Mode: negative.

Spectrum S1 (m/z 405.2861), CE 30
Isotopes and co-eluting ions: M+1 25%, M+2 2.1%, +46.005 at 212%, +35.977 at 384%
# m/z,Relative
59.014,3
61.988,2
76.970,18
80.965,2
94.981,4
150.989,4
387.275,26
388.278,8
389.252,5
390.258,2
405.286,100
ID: Mass differences fit H2O to 387.275. Fragments with one fitting formula: 59.014 C2H3O2-. Formula: undetermined. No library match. RT = 8.3 min

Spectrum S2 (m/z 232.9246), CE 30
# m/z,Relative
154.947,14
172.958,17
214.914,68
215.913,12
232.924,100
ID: Likely inorganic or metal-containing ion. RT = 8.3 min

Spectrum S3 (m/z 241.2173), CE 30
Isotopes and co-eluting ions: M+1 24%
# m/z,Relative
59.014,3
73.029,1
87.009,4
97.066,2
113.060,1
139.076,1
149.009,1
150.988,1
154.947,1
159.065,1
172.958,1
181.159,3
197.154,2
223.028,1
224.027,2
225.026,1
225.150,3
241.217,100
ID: Best ion formula, uncertain: C15H29O2-. RT = 8.3 min

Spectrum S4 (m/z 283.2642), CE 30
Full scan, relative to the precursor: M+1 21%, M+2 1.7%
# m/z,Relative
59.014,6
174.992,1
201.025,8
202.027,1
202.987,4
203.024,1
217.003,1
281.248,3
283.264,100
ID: Ion C18H35O2-, likely [M-H]- of C18H36O2; structure open. RT = 8.3 min

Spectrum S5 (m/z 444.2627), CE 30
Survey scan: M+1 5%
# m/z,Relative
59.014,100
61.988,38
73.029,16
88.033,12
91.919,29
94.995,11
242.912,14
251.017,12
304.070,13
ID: Fragments with one fitting formula: 73.029 C3H5O2-, 59.014 C2H3O2-. Formula: undetermined. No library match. RT = 8.3 min

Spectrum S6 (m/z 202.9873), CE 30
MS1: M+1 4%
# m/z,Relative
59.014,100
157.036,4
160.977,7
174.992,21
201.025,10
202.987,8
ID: Mass differences fit CO to 174.992. Fragments with one fitting formula: 59.014 C2H3O2-. Formula: undetermined. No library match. RT = 8.3 min

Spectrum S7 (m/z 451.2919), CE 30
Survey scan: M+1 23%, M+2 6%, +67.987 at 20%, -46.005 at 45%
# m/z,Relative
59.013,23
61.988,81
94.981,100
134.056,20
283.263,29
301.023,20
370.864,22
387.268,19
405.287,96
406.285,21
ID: Mass differences fit CH2O2 to 405.287. Fragments with one fitting formula: 59.013 C2H3O2-. Formula: undetermined. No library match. RT = 8.3 min

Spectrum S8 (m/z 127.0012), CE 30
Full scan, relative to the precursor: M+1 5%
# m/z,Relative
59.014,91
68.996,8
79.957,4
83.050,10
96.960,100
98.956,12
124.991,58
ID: Fragments with one fitting formula: 59.014 C2H3O2-. Formula: undetermined. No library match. RT = 8.3 min

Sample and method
Species: Homo sapiens
Mass spectrometer: Thermo Q Exactive Orbitrap
Study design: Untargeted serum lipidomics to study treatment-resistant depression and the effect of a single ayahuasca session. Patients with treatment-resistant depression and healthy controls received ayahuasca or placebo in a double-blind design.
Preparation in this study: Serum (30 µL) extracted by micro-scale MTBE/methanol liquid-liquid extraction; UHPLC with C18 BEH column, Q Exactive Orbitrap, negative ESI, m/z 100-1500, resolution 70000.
Sample metadata: clinical group: healthy control; material: blood serum; sample source: Blood serum; chromatography: Reversed phase; ACQUITY UPLC BEH C18 (50 x 2.1 mm, 1.7 µm)
Study: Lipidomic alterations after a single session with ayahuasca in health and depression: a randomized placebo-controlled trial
